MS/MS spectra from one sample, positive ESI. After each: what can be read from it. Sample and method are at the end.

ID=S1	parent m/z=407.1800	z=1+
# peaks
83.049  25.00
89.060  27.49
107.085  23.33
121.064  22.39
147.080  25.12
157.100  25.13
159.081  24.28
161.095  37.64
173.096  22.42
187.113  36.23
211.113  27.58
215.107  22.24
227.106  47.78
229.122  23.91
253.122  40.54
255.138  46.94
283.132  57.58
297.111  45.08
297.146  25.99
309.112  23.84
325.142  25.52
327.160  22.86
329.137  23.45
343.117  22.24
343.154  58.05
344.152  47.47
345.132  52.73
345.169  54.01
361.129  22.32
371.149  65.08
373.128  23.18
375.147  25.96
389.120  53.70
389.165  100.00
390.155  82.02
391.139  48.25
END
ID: Neutral losses: NH3 to 390.155. Low-mass fragments fit 157.100 C12H13+, 107.085 C8H11+, 89.060 C4H9O2+. Often a marker: 89.060 (polyethylene glycol unit); isomers are possible. RT = 4.7 min

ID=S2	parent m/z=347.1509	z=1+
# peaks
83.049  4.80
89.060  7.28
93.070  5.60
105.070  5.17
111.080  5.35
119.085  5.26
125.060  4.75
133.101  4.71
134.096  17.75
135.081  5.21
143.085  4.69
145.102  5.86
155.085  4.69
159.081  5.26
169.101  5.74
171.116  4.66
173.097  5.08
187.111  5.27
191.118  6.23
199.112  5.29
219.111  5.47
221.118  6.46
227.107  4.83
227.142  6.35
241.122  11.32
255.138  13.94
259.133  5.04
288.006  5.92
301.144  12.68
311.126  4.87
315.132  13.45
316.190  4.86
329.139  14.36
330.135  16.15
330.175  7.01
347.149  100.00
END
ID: Low-mass fragments fit 171.116 C13H15+, 169.101 C13H13+, 145.102 C11H13+, 143.085 C11H11+, 135.081 C9H11O+, 134.096 C9H12N+, 133.101 C10H13+, 119.085 C9H11+, 105.070 C8H9+, 93.070 C7H9+, 89.060 C4H9O2+, 83.049 C5H7O+. Often a marker: 89.060 (polyethylene glycol unit); isomers are possible. RT = 4.6 min

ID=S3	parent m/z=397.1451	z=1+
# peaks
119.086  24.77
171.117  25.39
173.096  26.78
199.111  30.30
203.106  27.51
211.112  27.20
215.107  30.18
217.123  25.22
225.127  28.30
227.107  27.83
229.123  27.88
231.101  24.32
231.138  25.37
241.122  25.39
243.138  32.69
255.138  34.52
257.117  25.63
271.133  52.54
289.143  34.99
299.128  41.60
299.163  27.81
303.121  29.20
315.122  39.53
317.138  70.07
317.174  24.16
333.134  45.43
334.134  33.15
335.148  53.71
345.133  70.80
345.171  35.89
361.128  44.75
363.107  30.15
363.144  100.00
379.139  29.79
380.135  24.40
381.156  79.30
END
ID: Likely metal adduct ion. RT = 4.7 min

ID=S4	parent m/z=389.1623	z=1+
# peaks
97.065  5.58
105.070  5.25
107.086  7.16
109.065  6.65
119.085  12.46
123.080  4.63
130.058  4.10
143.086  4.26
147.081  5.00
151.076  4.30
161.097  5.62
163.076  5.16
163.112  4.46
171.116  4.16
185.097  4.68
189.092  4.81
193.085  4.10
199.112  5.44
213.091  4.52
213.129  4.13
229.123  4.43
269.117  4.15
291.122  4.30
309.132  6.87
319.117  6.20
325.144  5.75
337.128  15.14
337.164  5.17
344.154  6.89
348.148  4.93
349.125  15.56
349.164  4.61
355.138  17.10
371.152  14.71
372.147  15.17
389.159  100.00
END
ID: Neutral losses: H2O to 371.152. Low-mass fragments fit 171.116 C13H15+, 163.112 C11H15O+, 143.086 C11H11+, 119.085 C9H11+, 107.086 C8H11+, 105.070 C8H9+. RT = 4.5 min

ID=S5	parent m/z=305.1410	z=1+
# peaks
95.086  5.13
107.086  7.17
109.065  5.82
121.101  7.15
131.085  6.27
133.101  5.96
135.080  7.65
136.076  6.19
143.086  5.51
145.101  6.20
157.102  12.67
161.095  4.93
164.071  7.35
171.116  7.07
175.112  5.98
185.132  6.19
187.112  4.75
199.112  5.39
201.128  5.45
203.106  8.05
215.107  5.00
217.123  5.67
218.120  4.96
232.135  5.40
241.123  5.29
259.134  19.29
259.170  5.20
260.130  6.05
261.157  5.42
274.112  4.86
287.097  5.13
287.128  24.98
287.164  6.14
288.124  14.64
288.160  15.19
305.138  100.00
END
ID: Low-mass fragments fit 171.116 C13H15+, 157.102 C12H13+, 145.101 C11H13+, 143.086 C11H11+, 133.101 C10H13+, 131.085 C10H11+, 121.101 C9H13+, 107.086 C8H11+, 95.086 C7H11+. RT = 4.6 min

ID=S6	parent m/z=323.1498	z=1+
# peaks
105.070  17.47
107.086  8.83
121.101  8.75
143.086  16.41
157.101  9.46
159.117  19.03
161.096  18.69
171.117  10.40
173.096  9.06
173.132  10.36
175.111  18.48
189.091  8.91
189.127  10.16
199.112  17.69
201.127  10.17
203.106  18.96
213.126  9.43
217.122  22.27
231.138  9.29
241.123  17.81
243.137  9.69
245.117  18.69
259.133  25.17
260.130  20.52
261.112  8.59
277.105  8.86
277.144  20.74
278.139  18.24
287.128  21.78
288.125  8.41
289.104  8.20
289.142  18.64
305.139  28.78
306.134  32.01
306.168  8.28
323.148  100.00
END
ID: Reads as calcium adduct ion (CaC14H28O4Na+). RT = 4.7 min

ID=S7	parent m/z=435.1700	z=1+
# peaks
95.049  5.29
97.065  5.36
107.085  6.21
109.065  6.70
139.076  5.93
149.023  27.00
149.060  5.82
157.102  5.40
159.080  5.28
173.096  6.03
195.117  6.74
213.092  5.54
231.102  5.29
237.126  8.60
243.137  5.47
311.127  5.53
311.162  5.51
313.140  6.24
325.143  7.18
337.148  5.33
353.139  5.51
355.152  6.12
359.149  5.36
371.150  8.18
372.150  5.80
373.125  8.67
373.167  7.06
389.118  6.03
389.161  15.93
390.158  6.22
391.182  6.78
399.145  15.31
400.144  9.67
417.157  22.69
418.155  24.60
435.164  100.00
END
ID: Neutral losses: CO2 to 391.182. Low-mass fragments fit 157.102 C12H13+, 107.085 C8H11+. RT = 4.5 min

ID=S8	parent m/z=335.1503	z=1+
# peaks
89.060  27.27 C4H9O2+
109.065  5.50 C7H9O+
121.065  6.26 C8H9O+
133.086  6.26 C6H13O3+
133.102  9.55 C10H13+
145.101  14.09 C11H13+
157.101  7.00 C12H13+
159.117  6.62 C12H15+
161.096  7.12 C11H13O+
163.075  5.70 C10H11O2+
173.096  5.87 C12H13O+
173.133  7.12 C13H17+
177.091  5.72 C11H13O2+
183.116  5.54 C14H15+
185.096  6.11 C13H13O+
187.112  6.03 C13H15O+
201.091  11.55 C13H13O2+
201.128  12.32 C14H17O+
208.121  5.77
215.106  12.81 C14H15O2+
225.128  6.57 C16H17O+
229.122  15.55 C15H17O2+
243.102  5.93 C15H15O3+
243.138  18.98 C16H19O2+
255.139  5.58 C17H19O2+
271.132  16.54 C17H19O3+
285.124  5.33
289.144  18.21 C17H21O4+
290.141  14.66
299.129  15.72 C18H19O4+
300.125  5.74
317.139  25.85 C18H21O5+
317.174  9.50
318.137  21.24
318.172  10.51
335.148  100.00 C18H23O6+ precursor
END
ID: C18H23O6+; most likely C18H22O6 as [M+H]+. No structure assigned. This scan alone may not settle the call. RT = 4.7 min

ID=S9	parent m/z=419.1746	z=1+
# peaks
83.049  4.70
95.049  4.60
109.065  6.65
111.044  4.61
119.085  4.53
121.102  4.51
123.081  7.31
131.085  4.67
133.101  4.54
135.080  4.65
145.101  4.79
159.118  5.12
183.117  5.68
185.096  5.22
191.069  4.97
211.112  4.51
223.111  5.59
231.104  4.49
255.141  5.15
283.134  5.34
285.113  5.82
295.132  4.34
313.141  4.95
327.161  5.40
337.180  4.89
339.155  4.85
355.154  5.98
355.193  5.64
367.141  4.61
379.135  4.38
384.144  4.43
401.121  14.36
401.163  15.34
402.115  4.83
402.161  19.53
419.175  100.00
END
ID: Neutral losses: H2O to 401.163. Low-mass fragments fit 159.118 C12H15+, 145.101 C11H13+, 133.101 C10H13+, 131.085 C10H11+, 123.081 C8H11O+, 121.102 C9H13+, 119.085 C9H11+. RT = 4.5 min

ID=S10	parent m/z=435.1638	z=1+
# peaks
95.049  6.30 C6H7O+
107.085  6.53 C8H11+
109.065  10.39 C7H9O+
119.085  7.43 C9H11+
121.102  6.09 C9H13+
125.060  6.66 C7H9O2+
135.081  6.90 C9H11O+
147.080  7.68 C10H11O+
149.023  32.52 C8H5O3+
149.096  6.12 C10H13O+
157.102  8.05 C12H13+
159.117  10.41 C12H15+
161.097  6.76 C11H13O+
167.034  7.51 C8H7O4+
167.070  7.39 C9H11O3+
171.117  18.49 C13H15+
177.091  7.64 C11H13O2+
183.116  6.41 C14H15+
195.118  6.79 C15H15+
215.107  7.20 C14H15O2+
239.106  6.16 C16H15O2+
251.105  6.00 C17H15O2+
297.149  5.96 C19H21O3+
311.163  6.85 C20H23O3+
327.160  7.59 C20H23O4+
355.154  8.29 C21H23O5+
357.134  6.65 C20H21O6+
371.150  8.58 C21H23O6+
373.164  19.19 C21H25O6+
399.144  25.44 C22H23O7+
400.136  6.99
400.181  7.07
417.155  28.83 C22H25O8+
418.150  17.44
419.176  9.58
435.164  100.00 C22H27O9+ precursor
END
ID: Tentative composition C22H27O9+. RT = 4.6 min

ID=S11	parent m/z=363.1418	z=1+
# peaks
95.049  5.56 C6H7O+
105.070  5.57 C8H9+
107.086  5.34 C8H11+
109.065  6.12 C7H9O+
135.080  5.89 C9H11O+
145.102  5.47 C11H13+
149.023  6.03 C8H5O3+
151.076  6.30 C9H11O2+
157.101  5.44 C12H13+
171.117  5.96 C13H15+
173.097  5.49 C12H13O+
183.117  5.91 C14H15+
185.096  5.74 C13H13O+
187.111  9.97 C13H15O+
189.092  5.39 C12H13O2+
197.132  6.42 C15H17+
199.112  5.69 C14H15O+
201.091  6.45 C13H13O2+
211.112  5.35 C15H15O+
229.122  13.00 C15H17O2+
253.122  10.49 C17H17O2+
255.138  9.88 C17H19O2+
257.117  6.68 C16H17O3+
271.133  12.66 C17H19O3+
285.149  5.80 C18H21O3+
299.129  16.97 C18H19O4+
299.163  9.12
300.127  5.46
317.139  16.67 C18H21O5+
318.137  14.67
319.160  5.86
327.124  5.74 C19H19O5+
345.137  15.52
346.130  13.83
346.167  16.99
363.143  100.00 C19H23O7+ precursor
END
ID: C19H23O7+; most likely C19H22O7 as [M+H]+. No structure assigned. This scan alone may not settle the call. RT = 4.5 min.
Chance of each structure for C19H22O7 [M+H]+: Nagilactone C, CC(C)c1oc(=O)cc2c1C(O)C1OC(=O)C3(C)C(O)C4OC4C2(C)C13 6% | Diosbulbin C, CC12CC(c3ccoc3)OC13CC(OC3=O)C1C(C(=O)O)CC(O)CC12 4% | CC(CO)C1OC(=O)C=C2C3(C)CC4OC4C4(C)C(=O)OC(C34)C3OC213 3% | something else 87%

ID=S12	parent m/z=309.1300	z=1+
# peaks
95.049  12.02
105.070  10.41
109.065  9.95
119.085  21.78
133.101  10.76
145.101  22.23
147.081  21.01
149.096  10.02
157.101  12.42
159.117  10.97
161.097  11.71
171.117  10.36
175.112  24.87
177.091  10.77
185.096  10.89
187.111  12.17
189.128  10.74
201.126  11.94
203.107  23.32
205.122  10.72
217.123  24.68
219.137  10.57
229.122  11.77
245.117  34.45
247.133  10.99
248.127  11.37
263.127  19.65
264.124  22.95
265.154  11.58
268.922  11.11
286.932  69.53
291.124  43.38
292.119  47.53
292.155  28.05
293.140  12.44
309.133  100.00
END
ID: Low-mass fragments fit 171.117 C13H15+, 159.117 C12H15+, 157.101 C12H13+, 145.101 C11H13+, 133.101 C10H13+, 119.085 C9H11+, 105.070 C8H9+. RT = 4.6 min

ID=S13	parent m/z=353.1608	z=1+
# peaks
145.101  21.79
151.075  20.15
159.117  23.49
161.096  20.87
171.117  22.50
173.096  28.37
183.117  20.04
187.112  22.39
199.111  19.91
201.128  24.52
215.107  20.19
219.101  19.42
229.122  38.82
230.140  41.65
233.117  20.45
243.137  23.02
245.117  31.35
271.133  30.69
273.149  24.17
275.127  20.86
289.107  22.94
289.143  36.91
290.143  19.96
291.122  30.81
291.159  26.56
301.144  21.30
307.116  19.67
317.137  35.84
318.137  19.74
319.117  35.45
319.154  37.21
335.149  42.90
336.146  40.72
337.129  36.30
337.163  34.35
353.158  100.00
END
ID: Reads as calcium adduct ion (CaC15H30O5Na+). RT = 4.6 min

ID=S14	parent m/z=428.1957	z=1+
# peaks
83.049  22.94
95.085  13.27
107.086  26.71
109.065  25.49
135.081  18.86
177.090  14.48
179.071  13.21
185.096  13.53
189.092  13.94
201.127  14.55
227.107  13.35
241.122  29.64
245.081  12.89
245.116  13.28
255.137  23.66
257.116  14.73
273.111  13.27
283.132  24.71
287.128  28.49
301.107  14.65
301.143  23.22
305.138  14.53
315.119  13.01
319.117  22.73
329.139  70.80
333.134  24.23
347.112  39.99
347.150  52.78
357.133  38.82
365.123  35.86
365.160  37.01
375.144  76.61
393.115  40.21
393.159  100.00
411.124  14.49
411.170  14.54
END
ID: Reads as calcium adduct ion (CaC14H36N4O6S+). RT = 4.7 min

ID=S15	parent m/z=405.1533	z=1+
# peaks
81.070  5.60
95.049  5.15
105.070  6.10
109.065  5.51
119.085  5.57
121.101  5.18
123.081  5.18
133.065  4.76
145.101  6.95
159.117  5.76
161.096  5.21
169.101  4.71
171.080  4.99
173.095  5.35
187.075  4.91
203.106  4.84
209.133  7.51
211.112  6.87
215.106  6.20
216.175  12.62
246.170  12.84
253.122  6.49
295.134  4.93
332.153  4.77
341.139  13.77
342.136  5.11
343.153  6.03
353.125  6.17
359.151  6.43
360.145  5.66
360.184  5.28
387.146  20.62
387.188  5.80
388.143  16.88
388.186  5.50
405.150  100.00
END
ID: Neutral losses: CH2O2 + H2O to 341.139. Low-mass fragments fit 169.101 C13H13+, 159.117 C12H15+, 145.101 C11H13+, 121.101 C9H13+, 119.085 C9H11+, 105.070 C8H9+, 81.070 C6H9+. RT = 4.6 min

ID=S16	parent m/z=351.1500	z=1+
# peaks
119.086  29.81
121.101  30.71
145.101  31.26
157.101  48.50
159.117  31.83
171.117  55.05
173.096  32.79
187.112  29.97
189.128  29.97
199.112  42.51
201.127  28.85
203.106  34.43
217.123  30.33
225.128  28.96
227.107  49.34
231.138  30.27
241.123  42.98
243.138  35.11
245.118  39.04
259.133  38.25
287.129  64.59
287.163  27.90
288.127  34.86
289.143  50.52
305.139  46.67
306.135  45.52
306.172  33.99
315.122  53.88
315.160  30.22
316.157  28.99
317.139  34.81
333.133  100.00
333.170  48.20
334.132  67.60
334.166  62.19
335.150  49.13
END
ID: Reads as calcium adduct ion (CaC14H31O5S+). RT = 4.6 min

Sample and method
Source given for the study: environmental samples
Instrument: Q Exactive
Preparation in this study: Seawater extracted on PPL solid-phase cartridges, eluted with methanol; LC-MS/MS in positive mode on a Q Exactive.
Extract: PPL solid-phase extraction
Method: positive mode
Material: seawater dissolved organic matter
Dataset: Marine DOM Hawaii K-Bay Survey
MassIVE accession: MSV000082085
